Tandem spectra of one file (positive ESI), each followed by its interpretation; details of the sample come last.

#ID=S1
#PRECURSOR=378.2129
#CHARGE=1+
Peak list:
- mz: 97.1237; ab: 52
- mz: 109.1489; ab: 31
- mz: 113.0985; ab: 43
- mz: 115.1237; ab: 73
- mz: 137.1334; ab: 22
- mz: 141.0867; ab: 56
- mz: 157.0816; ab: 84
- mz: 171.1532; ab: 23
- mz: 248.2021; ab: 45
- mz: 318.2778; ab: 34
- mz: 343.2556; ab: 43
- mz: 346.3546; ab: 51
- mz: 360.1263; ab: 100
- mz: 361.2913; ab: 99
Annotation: Tentative composition C17H32NO8+. This scan alone may not settle the call. Some main peaks are unassigned, so the spectrum may be mixed. Elutes at 4.9 min.

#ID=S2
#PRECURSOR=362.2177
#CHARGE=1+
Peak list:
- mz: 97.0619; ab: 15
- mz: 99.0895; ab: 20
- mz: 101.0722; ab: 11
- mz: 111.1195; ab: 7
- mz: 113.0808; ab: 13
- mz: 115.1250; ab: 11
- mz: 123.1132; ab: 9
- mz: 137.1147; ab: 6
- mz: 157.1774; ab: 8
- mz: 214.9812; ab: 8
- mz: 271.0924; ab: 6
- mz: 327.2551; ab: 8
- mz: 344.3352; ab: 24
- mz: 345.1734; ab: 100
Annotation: The ion is C17H32NO7+. This scan alone may not settle the call. Some main peaks are unassigned, so the spectrum may be mixed. Elutes at 4.9 min.

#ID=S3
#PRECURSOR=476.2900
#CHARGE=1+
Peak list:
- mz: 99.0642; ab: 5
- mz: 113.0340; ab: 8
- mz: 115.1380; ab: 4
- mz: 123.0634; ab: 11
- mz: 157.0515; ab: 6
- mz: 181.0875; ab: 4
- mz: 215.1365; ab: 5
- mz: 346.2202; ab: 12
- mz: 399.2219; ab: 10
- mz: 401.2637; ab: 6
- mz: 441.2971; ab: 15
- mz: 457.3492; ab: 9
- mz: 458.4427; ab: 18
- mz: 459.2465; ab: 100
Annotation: Tentative composition C29H38N3O3+. This scan alone may not settle the call. Some main peaks are unassigned, so the spectrum may be mixed. Elutes at 4.9 min.

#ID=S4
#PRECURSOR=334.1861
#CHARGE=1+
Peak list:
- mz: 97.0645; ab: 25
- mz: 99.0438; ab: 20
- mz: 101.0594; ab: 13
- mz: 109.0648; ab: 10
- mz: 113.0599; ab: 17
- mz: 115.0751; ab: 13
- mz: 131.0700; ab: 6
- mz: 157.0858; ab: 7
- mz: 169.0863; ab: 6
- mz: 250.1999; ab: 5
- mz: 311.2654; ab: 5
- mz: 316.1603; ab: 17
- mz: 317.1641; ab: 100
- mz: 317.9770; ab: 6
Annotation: The ion is C15H28NO7+. This scan alone may not settle the call. Elutes at 4.9 min.

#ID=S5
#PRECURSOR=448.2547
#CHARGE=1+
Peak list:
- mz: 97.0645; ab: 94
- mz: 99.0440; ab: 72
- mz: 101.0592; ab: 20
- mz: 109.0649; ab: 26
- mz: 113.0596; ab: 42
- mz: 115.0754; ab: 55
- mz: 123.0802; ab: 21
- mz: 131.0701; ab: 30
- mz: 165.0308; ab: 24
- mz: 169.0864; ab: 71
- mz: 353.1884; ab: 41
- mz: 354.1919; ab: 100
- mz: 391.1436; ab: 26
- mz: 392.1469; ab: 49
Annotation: Ranked ion formulas (unconfirmed): C21H38NO9+ (77% of fragment height). Top candidate: [M+NH4]+ of C21H34O9. Under C21H38NO9+: peaks explained: 354.1919 C18H28NO6+, 97.0645 C6H9O+. Elutes at 4.9 min.

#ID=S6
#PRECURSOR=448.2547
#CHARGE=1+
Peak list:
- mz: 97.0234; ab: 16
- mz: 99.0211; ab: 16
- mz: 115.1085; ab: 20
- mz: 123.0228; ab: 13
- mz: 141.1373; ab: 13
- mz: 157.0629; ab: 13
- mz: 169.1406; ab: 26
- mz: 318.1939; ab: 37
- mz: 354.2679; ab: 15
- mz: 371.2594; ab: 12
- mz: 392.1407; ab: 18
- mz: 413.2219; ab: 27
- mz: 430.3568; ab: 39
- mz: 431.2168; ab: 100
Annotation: Unknown. Elutes at 4.9 min.

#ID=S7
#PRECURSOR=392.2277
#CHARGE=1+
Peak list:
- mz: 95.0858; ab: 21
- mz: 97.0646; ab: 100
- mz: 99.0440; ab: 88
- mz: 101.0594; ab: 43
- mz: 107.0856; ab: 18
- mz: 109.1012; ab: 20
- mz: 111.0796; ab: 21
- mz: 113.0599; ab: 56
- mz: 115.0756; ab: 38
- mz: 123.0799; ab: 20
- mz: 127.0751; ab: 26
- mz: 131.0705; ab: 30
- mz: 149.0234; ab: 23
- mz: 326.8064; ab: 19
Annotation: Tentative composition C18H34NO8+. Elutes at 5.0 min.

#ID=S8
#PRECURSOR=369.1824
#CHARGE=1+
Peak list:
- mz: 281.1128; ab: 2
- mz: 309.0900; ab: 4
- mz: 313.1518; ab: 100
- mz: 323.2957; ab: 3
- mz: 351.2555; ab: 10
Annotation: Tentative composition C21H25N2O4+. This scan alone may not settle the call. Elutes at 5.0 min.

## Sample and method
Mass spectrometer: LTQ Velos ETD
This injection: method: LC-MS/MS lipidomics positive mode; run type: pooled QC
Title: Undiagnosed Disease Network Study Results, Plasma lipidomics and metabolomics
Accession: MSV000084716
